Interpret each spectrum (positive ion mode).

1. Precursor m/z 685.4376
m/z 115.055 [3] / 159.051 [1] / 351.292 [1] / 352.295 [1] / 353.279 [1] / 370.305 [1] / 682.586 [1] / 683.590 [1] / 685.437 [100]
Composition C42H63NaO4P+; not identified further. This ion alone may not settle the call. Eluted at 497 s.

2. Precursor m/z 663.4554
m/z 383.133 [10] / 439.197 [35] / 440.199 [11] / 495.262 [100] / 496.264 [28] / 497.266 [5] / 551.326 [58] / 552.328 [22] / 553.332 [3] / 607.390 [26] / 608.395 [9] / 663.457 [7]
Composition C42H64O4P+; not identified further. A better scan would help confirm this. Eluted at 502 s.

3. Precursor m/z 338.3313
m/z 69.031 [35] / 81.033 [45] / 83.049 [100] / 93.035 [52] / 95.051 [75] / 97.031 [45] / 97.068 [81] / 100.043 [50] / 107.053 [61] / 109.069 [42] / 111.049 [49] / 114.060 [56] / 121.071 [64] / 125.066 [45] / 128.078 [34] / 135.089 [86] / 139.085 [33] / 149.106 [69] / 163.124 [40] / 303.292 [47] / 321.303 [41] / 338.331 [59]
Precursor loses NH3 to 321.303. Fragments with one fitting formula: 83.049 C5H7O+. Eluted at 406 s.

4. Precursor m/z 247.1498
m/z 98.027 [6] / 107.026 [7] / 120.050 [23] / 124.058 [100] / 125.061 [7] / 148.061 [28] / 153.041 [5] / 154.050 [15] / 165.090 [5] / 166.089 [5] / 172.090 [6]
Unknown. Eluted at 379 s.

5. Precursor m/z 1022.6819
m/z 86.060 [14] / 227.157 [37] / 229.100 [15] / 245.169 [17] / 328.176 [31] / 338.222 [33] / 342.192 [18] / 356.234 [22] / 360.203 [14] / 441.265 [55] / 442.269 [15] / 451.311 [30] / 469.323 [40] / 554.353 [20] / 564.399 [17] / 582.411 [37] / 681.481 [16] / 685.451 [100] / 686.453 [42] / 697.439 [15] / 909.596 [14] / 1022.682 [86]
Fragments with one fitting formula: 86.060 C4H8NO+. Eluted at 372 s.

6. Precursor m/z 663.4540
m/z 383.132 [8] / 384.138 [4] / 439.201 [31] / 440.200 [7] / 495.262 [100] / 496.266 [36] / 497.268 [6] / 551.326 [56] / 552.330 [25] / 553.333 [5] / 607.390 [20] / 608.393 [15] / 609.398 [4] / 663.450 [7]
Composition C42H64O4P+; not identified further. A better scan would help confirm this. Eluted at 498 s.

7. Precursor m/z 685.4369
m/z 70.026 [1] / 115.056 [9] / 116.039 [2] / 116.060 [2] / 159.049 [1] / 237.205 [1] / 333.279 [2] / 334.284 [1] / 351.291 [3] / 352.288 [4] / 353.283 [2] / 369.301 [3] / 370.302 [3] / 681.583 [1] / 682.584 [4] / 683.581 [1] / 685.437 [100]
Tentative composition C42H63NaO4P+. This ion alone may not settle the call. Eluted at 495 s.

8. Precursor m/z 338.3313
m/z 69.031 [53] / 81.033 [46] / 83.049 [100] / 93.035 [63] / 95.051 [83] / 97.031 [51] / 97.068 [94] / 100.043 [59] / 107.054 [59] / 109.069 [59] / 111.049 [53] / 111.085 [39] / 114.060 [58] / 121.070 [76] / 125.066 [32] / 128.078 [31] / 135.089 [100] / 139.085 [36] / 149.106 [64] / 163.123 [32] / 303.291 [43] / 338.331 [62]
Fragments with one fitting formula: 83.049 C5H7O+, 81.033 C5H5O+. Eluted at 407 s.

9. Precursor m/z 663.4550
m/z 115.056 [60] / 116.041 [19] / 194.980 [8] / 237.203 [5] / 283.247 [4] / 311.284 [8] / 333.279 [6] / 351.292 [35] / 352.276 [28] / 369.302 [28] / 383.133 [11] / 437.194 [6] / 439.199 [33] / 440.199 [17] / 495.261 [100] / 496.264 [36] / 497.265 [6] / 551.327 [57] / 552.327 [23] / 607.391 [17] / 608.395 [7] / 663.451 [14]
Composition C42H64O4P+; not identified further. Eluted at 443 s.

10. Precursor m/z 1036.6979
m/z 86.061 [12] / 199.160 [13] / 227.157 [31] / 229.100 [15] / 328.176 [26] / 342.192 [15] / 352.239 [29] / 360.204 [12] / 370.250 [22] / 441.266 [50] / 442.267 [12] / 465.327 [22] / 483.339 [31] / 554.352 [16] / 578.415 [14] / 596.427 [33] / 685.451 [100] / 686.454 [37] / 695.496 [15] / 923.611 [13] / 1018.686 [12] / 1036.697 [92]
Precursor loses H2O to 1018.686. Fragments with one fitting formula: 86.061 C4H8NO+. Eluted at 380 s.

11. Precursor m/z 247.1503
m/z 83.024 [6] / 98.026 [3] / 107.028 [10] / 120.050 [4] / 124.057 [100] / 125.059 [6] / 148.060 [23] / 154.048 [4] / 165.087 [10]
Unassigned. Eluted at 455 s.

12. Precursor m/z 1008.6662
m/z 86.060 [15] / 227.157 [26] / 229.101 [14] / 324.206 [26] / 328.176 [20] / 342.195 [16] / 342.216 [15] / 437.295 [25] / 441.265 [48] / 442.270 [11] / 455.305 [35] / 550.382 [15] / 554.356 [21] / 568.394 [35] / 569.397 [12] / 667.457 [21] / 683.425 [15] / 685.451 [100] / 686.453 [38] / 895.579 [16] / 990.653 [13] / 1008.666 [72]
Precursor loses H2O to 990.653. Fragments with one fitting formula: 86.060 C4H8NO+. Eluted at 360 s.

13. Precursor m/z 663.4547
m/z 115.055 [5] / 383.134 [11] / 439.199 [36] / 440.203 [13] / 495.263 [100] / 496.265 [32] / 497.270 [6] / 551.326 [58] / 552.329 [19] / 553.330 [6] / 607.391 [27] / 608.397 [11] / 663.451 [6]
Composition C42H64O4P+; not identified further. A better scan would help confirm this. Eluted at 499 s.

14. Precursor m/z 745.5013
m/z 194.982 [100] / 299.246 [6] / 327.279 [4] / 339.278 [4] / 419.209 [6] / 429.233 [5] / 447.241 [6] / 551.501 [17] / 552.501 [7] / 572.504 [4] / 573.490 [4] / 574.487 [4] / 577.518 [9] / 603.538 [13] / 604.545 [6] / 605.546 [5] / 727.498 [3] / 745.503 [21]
Tentative composition C38H75NaO10P+. Eluted at 413 s.

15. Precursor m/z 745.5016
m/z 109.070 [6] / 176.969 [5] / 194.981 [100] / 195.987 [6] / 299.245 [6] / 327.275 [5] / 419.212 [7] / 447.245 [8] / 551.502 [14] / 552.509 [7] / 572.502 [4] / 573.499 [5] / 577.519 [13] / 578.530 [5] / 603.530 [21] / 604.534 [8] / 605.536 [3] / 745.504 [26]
Tentative composition C38H75NaO10P+. Eluted at 415 s.

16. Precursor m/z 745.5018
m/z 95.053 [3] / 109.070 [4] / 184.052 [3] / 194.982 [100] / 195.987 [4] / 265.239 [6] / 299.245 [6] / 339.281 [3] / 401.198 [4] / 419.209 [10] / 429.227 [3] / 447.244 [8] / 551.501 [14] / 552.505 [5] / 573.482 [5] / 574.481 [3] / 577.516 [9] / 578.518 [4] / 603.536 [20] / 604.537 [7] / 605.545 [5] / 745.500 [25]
Tentative composition C38H75NaO10P+. Eluted at 410 s.

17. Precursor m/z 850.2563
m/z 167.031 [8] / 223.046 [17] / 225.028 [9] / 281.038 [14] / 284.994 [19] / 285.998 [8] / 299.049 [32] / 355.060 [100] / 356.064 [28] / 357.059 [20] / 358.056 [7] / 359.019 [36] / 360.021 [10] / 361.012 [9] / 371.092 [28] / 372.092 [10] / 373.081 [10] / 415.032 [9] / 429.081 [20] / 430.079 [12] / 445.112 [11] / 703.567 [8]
Tentative composition C42H44NO18+. This ion alone may not settle the call. (p = 0.78). Eluted at 460 s.

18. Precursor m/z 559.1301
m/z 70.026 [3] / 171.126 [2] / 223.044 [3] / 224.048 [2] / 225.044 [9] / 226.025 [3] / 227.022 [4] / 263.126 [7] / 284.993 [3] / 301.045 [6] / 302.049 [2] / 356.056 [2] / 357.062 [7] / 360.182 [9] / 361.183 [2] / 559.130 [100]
Tentative composition C26H25ClN6NaO3S+. A better scan would help confirm this. (p = 0.69). Eluted at 374 s.
Candidates for C26H25ClN6O3S [M+Na]+, with the chance of each: N#CCCN(C1CCCC1)S(=O)(=O)c1ccc(Nc2ncc3c(n2)-c2ccc(Cl)cc2NC(=O)C3)cc1, p=0.08 | [C-]#[N+]CCN(C1CCCC1)S(=O)(=O)c1ccc(Nc2ncc3c(n2)-c2ccc(Cl)cc2NC(=O)C3)cc1, p=0.03 | something else, p=0.89

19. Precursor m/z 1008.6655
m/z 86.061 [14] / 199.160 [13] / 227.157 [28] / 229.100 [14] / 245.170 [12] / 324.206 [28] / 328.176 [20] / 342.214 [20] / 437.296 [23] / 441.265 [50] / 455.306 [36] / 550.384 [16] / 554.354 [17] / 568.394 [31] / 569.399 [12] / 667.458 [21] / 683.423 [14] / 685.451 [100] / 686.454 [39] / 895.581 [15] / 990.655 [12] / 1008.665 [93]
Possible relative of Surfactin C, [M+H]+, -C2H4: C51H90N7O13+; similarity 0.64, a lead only. Precursor loses H2O to 990.655. Eluted at 357 s.

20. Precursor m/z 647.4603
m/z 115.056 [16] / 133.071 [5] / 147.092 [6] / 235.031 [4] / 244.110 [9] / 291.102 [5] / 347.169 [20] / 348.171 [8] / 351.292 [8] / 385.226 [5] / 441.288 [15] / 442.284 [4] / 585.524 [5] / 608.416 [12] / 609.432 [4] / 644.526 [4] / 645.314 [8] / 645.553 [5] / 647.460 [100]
Tentative composition C42H64O3P+. This spectrum alone may not be enough to confirm it. Eluted at 478 s.

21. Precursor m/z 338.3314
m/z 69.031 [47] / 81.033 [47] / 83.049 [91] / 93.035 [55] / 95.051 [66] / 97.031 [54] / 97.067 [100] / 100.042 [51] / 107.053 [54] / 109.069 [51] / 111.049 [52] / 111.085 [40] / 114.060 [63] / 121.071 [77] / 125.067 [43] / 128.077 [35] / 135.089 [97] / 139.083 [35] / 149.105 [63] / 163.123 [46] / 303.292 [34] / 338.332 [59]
Fragments with one fitting formula: 83.049 C5H7O+, 81.033 C5H5O+. Eluted at 410 s.

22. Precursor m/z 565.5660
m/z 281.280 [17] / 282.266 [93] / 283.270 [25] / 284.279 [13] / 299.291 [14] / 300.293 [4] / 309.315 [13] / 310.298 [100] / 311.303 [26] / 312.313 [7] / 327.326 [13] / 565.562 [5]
Candidate ion formulas, none certain: C36H73N2O2+ 0.20. Eluted at 429 s.

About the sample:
Source given for the study: Skin microbe isolates
MS platform: impact HD
Preparation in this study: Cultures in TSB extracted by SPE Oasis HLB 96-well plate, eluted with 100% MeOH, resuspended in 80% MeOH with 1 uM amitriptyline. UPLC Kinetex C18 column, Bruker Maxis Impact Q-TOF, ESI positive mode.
Material: culture extract of skin isolate
Medium: TSB
Setting: human skin isolate
Extract: SPE HLB, 100% MeOH elution
Title: Human Skin Microbiome Isolates
Keywords: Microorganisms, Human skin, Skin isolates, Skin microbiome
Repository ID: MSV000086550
